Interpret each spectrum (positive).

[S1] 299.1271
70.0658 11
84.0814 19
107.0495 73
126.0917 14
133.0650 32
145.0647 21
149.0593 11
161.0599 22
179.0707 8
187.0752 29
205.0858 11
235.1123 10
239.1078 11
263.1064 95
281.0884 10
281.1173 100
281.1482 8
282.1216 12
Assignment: Losses from the precursor: H2O to 281.1173, 2 H2O to 263.1064, C2H4O2 to 239.1078. Low-mass fragments fit 126.0917 C7H12NO+, 107.0495 C7H7O+, 84.0814 C5H10N+, 70.0658 C4H8N+. Possible markers: 84.0814 (lysine or pipecolate immonium). Ranked ion formulas (unconfirmed): C13H20ClN4O2+ (score 0.08, explains 83%). RT 3.3 min.

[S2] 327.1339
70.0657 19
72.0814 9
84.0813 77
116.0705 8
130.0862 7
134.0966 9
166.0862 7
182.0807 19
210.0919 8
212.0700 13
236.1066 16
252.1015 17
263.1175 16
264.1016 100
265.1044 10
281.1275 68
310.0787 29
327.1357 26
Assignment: Ion C18H19N2O4+, likely [M+H]+ of C18H18N2O4; structure open. Confidence 0.80. RT 3.2 min.
Chance of each structure for C18H18N2O4 [M+H]+: NC(CCCCN1C(=O)c2cccc3cccc(c23)C1=O)C(=O)O (in silico): 0.18; other: 0.82
Peak formulas, by exact mass: 70.0657 = C4H8N+; 72.0814 = C4H10N+; 84.0813 = C5H10N+; 116.0705 = C5H10NO2+; 130.0862 = C6H12NO2+; 134.0966 = C9H12N+; 166.0862 = C9H12NO2+; 182.0807 = C9H12NO3+; 210.0919 = C14H12NO+; 212.0700 = C13H10NO2+; 236.1066 = C16H14NO+ (C2H5NO3 lost); 252.1015 = C16H14NO2+ (C2H5NO2 lost); 263.1175 = C17H15N2O+ (CH2O2 + H2O lost); 264.1016 = C17H14NO2+ (CH5NO2 lost); 327.1357 = precursor

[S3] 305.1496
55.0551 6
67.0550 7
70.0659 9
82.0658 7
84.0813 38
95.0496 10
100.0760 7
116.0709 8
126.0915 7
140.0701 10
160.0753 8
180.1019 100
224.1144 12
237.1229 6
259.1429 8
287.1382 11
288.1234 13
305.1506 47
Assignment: Ion formula C16H21N2O4+; adduct and structure open. This scan alone may not settle the call. Confidence 0.91. RT 3.1 min.
Peak formulas, by exact mass: 55.0551 = C4H7+; 67.0550 = C5H7+; 70.0659 = C4H8N+; 82.0658 = C5H8N+; 84.0813 = C5H10N+; 95.0496 = C6H7O+; 100.0760 = C5H10NO+; 116.0709 = C5H10NO2+; 126.0915 = C7H12NO+; 140.0701 = C7H10NO2+; 160.0753 = C10H10NO+; 180.1019 = C10H14NO2+; 237.1229 = C12H17N2O3+ (C4H4O lost); 288.1234 = C16H18NO4+ (NH3 lost); 305.1506 = precursor

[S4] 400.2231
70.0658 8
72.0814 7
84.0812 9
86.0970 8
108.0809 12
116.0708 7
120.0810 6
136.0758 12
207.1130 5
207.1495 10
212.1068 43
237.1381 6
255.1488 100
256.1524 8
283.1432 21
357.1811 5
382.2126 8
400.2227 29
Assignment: Ranked ion formulas (unconfirmed): C22H30N3O4+ (score 0.86, explains 86%). Top candidate: [M+H]+ of C22H29N3O4. Assuming C22H30N3O4+: main product ions: 382.2126 C22H28N3O3+, 357.1811 C20H25N2O4+, 255.1488 C16H19N2O+, 237.1381 C16H17N2+, 212.1068 C14H14NO+, 207.1495 C12H19N2O+, 207.1130 C11H15N2O2+, 136.0758 C8H10NO+, 120.0810 C8H10N+, 116.0708 C5H10NO2+, 108.0809 C7H10N+, 86.0970 C5H12N+, 84.0812 C5H10N+, 72.0814 C4H10N+, 70.0658 C4H8N+. RT 3.1 min.

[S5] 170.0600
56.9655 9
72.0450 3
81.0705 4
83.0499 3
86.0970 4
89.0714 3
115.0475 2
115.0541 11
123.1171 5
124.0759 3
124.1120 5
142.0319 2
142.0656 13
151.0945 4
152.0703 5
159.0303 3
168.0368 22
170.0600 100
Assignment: Best ion formula, uncertain: C11H8NO+. RT 3.2 min.

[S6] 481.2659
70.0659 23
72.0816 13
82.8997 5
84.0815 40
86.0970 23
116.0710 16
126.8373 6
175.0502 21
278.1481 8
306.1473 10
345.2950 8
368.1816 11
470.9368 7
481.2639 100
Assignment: Low-mass fragments fit 116.0710 C5H10NO2+, 86.0970 C5H12N+, 84.0815 C5H10N+. Possible markers: 86.0970 (leucine or isoleucine immonium), 84.0815 (lysine or pipecolate immonium). RT 3.2 min.

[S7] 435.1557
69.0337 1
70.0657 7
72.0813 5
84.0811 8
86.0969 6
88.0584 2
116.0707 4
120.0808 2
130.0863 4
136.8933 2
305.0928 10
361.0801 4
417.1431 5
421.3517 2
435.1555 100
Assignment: Ion C19H28N2NaO6S+, likely [M+Na]+ of C19H28N2O6S; structure open. This scan alone may not settle the call. Confidence 0.83. RT 3.2 min.
Chance of each structure for C19H28N2O6S [M+Na]+: CC(C)(CO)C(O)C(=O)NCCC(=O)NCCSC(=O)C(O)c1ccccc1 (in silico): 0.13; CC(C)(CO)C(O)C(=O)NCCC(=O)NCCSC(=O)Cc1ccc(O)cc1 (in silico): 0.04; other: 0.83
Peak formulas, by exact mass: 69.0337 = C4H5O+; 70.0657 = C4H8N+; 72.0813 = C4H10N+; 84.0811 = C5H10N+; 86.0969 = C5H12N+; 116.0707 = C5H10NO2+; 120.0808 = C8H10N+; 130.0863 = C6H12NO2+; 305.0928 = C13H18N2NaO3S+; 435.1555 = precursor

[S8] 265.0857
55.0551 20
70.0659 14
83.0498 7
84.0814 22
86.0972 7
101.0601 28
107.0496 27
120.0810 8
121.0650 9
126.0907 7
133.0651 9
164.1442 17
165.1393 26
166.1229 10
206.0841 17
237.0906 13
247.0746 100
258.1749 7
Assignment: Losses from the precursor: H2O to 247.0746, CO to 237.0906. Low-mass fragments fit 121.0650 C8H9O+, 120.0810 C8H10N+, 107.0496 C7H7O+, 101.0601 C5H9O2+, 84.0814 C5H10N+, 83.0498 C5H7O+. Possible markers: 84.0814 (lysine or pipecolate immonium). Ranked ion formulas (unconfirmed): C9H17N2O5S+ (score 0.46, explains 59%). RT 3.1 min.

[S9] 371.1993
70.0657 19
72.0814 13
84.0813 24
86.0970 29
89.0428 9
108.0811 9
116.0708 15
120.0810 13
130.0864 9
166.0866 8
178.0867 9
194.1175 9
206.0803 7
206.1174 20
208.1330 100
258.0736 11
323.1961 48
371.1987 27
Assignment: Best ion formula, uncertain: C18H31N2O4S+. Confidence 0.74. RT 3.1 min.
Peak formulas, by exact mass: 70.0657 = C4H8N+; 72.0814 = C4H10N+; 84.0813 = C5H10N+; 86.0970 = C5H12N+; 89.0428 = C4H9S+; 108.0811 = C7H10N+; 116.0708 = C5H10NO2+; 120.0810 = C8H10N+; 130.0864 = C6H12NO2+; 166.0866 = C9H12NO2+; 178.0867 = C10H12NO2+; 194.1175 = C11H16NO2+; 206.1174 = C12H16NO2+; 208.1330 = C12H18NO2+; 323.1961 = C17H27N2O4+ (CH4S lost); 371.1987 = precursor

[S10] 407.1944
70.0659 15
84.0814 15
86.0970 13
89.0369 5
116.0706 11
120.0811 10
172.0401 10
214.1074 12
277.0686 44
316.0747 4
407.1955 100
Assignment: Ion C22H28N2NaO4+, likely [M+Na]+ of C22H28N2O4; structure open. Another ion of the same compound would help confirm this. Confidence 0.89. RT 3.3 min.
Peak formulas, by exact mass: 70.0659 = C4H8N+; 84.0814 = C5H10N+; 86.0970 = C5H12N+; 116.0706 = C5H10NO2+; 120.0811 = C8H10N+; 172.0401 = C10H6NO2+; 214.1074 = C10H16NO4+; 407.1955 = precursor

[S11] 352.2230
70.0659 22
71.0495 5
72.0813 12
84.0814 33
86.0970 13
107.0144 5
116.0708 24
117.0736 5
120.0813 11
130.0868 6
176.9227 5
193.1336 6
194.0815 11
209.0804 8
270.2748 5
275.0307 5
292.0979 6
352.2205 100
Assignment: Low-mass fragments fit 130.0868 C6H12NO2+, 120.0813 C8H10N+, 116.0708 C5H10NO2+, 86.0970 C5H12N+, 84.0814 C5H10N+, 72.0813 C4H10N+, 71.0495 C4H7O+. Possible markers: 120.0813 (phenylalanine immonium), 86.0970 (leucine or isoleucine immonium), 84.0814 (lysine or pipecolate immonium). RT 3.1 min.

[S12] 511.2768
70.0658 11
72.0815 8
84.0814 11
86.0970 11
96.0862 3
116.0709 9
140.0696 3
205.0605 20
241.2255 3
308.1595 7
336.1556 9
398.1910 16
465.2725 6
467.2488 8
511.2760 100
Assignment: Losses from the precursor: CH2O2 to 465.2725. Low-mass fragments fit 116.0709 C5H10NO2+, 86.0970 C5H12N+, 84.0814 C5H10N+, 70.0658 C4H8N+. Possible markers: 86.0970 (leucine or isoleucine immonium), 84.0814 (lysine or pipecolate immonium), 70.0658 (proline immonium). RT 3.1 min.

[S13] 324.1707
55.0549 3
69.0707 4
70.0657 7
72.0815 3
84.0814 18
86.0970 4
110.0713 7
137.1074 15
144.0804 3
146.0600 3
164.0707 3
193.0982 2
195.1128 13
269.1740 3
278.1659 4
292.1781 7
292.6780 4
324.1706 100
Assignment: Ion C19H22N3O2+, likely [M+H]+ of C19H21N3O2; structure open. This scan alone may not settle the call. Confidence 0.73. RT 3.1 min.
Peak formulas, by exact mass: 55.0549 = C4H7+; 69.0707 = C5H9+; 70.0657 = C4H8N+; 72.0815 = C4H10N+; 84.0814 = C5H10N+; 86.0970 = C5H12N+; 110.0713 = C5H8N3+; 137.1074 = C8H13N2+; 144.0804 = C10H10N+; 146.0600 = C9H8NO+; 164.0707 = C9H10NO2+; 193.0982 = C10H13N2O2+; 195.1128 = C10H15N2O2+; 278.1659 = C18H20N3+ (CH2O2 lost); 324.1706 = precursor

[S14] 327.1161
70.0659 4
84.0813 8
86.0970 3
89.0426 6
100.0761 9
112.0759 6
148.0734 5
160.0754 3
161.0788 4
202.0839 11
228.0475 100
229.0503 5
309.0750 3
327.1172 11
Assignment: Low-mass fragments fit 112.0759 C6H10NO+, 100.0761 C5H10NO+, 84.0813 C5H10N+. Ranked ion formulas (unconfirmed): C18H19N2O2S+ (score 0.32, explains 63%); C12H20N2NaO7+ (score 0.29, explains 70%). RT 3.2 min.

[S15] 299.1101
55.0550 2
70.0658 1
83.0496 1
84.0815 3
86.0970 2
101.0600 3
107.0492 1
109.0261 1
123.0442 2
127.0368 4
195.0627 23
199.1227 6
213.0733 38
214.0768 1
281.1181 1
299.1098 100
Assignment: Tentatively 3R-[3R-(3R-Hydroxybutyryloxy)-butyryloxy)buteric acid, CC(O)CC(=O)OC(C)CC(=O)OC(C)CC(=O)O (C12H20O7, [M+Na]+). Confidence 0.68. RT 3.1 min.
Chance of each structure for C12H20O7 [M+Na]+: 3R-[3R-(3R-Hydroxybutyryloxy)-butyryloxy)buteric acid, CC(O)CC(=O)OC(C)CC(=O)OC(C)CC(=O)O: 0.68; other: 0.32
Peak formulas, by exact mass: 55.0550 = C4H7+; 101.0600 = C5H9O2+; 127.0368 = C4H8NaO3+; 195.0627 = C8H12NaO4+; 213.0733 = C8H14NaO5+ (C4H6O2 lost); 299.1098 = precursor

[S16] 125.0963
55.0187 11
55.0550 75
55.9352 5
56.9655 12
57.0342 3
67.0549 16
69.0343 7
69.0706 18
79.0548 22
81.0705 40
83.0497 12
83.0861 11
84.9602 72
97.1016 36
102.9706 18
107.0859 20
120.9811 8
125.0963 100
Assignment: Ion C8H13O+, likely [M+H]+ of C8H12O; structure open. Confidence 0.79. RT 3.2 min.
Peak formulas, by exact mass: 55.0187 = C3H3O+ (C5H10 lost); 55.0550 = C4H7+ (C4H6O lost); 57.0342 = C3H5O+ (C5H8 lost); 67.0549 = C5H7+ (C3H6O lost); 69.0343 = C4H5O+ (C4H8 lost); 69.0706 = C5H9+ (C3H4O lost); 79.0548 = C6H7+ (C2H6O lost); 81.0705 = C6H9+ (C2H4O lost); 83.0497 = C5H7O+ (C3H6 lost); 83.0861 = C6H11+ (C2H2O lost); 97.1016 = C7H13+ (CO lost); 107.0859 = C8H11+ (H2O lost); 125.0963 = precursor

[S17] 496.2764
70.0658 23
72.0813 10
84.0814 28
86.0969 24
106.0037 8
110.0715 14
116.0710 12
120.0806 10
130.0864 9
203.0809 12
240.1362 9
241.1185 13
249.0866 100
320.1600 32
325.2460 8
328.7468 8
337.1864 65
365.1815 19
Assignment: Low-mass fragments fit 130.0864 C6H12NO2+, 120.0806 C8H10N+, 116.0710 C5H10NO2+, 110.0715 C5H8N3+, 86.0969 C5H12N+, 84.0814 C5H10N+, 72.0813 C4H10N+, 70.0658 C4H8N+. Possible markers: 86.0969 (leucine or isoleucine immonium), 84.0814 (lysine or pipecolate immonium), 70.0658 (proline immonium). Ranked ion formulas (unconfirmed): C23H38N5O7+ (score 0.13, explains 90%). RT 3.1 min.

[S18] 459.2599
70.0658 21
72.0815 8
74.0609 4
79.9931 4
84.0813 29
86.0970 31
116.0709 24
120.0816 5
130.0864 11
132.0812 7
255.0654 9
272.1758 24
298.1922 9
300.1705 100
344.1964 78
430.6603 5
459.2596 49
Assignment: Best ion formula, uncertain: C24H35N4O5+. The call may need more than this one scan. Confidence 0.62. RT 3.2 min.
Chance of each structure for C24H34N4O5 [M+H]+: CC(C)C(N)C(=O)N1CCCC1C(=O)N1CCCC1C(=O)NC(Cc1ccccc1)C(=O)O (in silico): 0.12; other: 0.88
Peak formulas, by exact mass: 70.0658 = C4H8N+; 72.0815 = C4H10N+; 74.0609 = C3H8NO+; 84.0813 = C5H10N+; 86.0970 = C5H12N+; 116.0709 = C5H10NO2+; 120.0816 = C8H10N+; 130.0864 = C6H12NO2+; 132.0812 = C9H10N+; 255.0654 = C15H11O4+; 272.1758 = C16H22N3O+; 298.1922 = C18H24N3O+; 300.1705 = C17H22N3O2+; 344.1964 = C19H26N3O3+; 459.2596 = precursor

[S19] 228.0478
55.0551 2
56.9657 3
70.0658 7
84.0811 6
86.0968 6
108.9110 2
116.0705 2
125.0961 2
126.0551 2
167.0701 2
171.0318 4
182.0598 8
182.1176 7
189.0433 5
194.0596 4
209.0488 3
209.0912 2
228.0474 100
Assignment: Losses from the precursor: H2S to 194.0596. Low-mass fragments fit 126.0551 C6H8NO2+, 116.0705 C5H10NO2+, 70.0658 C4H8N+. Possible markers: 70.0658 (proline immonium). RT 3.2 min.

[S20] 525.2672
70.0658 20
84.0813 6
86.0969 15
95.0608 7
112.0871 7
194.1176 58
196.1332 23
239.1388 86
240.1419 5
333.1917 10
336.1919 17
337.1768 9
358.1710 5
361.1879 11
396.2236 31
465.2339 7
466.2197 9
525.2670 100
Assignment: Low-mass fragments fit 112.0871 C5H10N3+, 95.0608 C5H7N2+, 86.0969 C5H12N+, 84.0813 C5H10N+, 70.0658 C4H8N+. Possible markers: 86.0969 (leucine or isoleucine immonium), 70.0658 (proline immonium). Ranked ion formulas (unconfirmed): C23H37N6O8+ (score 0.17, explains 94%). RT 3.1 min.

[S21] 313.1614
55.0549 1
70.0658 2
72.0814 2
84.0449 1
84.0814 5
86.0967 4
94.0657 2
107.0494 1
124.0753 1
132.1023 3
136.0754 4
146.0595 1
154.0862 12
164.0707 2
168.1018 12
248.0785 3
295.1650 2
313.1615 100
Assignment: Low-mass fragments fit 132.1023 C6H14NO2+, 107.0494 C7H7O+, 94.0657 C6H8N+, 86.0967 C5H12N+, 84.0814 C5H10N+, 84.0449 C4H6NO+, 72.0814 C4H10N+, 70.0658 C4H8N+, 55.0549 C4H7+. Possible markers: 86.0967 (leucine or isoleucine immonium), 84.0814 (lysine or pipecolate immonium). RT 3.2 min.

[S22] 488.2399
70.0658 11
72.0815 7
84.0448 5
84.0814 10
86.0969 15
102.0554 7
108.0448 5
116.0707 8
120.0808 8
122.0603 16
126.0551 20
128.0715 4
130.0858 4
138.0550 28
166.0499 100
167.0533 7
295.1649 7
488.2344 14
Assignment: Ranked ion formulas (unconfirmed): C23H39NO8P+ (score 0.57, explains 78%). Assuming C23H39NO8P+: fragments: 166.0499 C8H8NO3+, 138.0550 C7H8NO2+, 130.0858 C6H12NO2+, 128.0715 C6H10NO2+, 126.0551 C6H8NO2+, 122.0603 C7H8NO+, 120.0808 C8H10N+, 116.0707 C5H10NO2+, 108.0448 C6H6NO+, 102.0554 C4H8NO2+, 86.0969 C5H12N+, 84.0814 C5H10N+, 84.0448 C4H6NO+, 72.0815 C4H10N+, 70.0658 C4H8N+. RT 3.2 min.

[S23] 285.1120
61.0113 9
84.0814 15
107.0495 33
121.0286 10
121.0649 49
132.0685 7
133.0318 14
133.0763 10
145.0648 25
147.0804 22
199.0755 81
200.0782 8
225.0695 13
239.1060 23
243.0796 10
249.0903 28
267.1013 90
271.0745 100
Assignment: Losses from the precursor: H2O to 267.1013, CH2O2 to 239.1060. Low-mass fragments fit 133.0763 C8H9N2+, 121.0649 C8H9O+, 107.0495 C7H7O+, 84.0814 C5H10N+. RT 3.1 min.

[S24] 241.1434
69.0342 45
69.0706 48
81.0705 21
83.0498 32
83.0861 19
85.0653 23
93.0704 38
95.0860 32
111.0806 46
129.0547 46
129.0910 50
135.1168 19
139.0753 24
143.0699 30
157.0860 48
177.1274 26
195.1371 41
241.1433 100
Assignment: Losses from the precursor: CH2O2 + H2O to 177.1274, C6H10O4 to 95.0860. Low-mass fragments fit 157.0860 C8H13O3+, 135.1168 C10H15+, 129.0910 C7H13O2+, 129.0547 C6H9O3+, 111.0806 C7H11O+, 95.0860 C7H11+, 93.0704 C7H9+, 85.0653 C5H9O+, 83.0861 C6H11+, 83.0498 C5H7O+, 81.0705 C6H9+. RT 3.1 min.

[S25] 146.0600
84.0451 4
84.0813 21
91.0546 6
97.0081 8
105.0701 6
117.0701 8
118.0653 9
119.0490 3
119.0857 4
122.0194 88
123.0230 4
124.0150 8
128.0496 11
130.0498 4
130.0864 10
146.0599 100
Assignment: Ion formula C9H8NO+; adduct and structure open. RT 3.2 min.

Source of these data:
Sample origin: Rattus norvegicus
Acquired on: Q Exactive
Sample metadata: treatment: control diet; latitude and longitude as deposited: 42.06 N, 87.67 W; extract: methanol-water methanol-water (1:1); time: time point 1; method: C18 reverse phase, positive mode, Q Exactive; strain: Sprague Dawley; material: feces
Data set: ONR Primary - Stool and Plasma
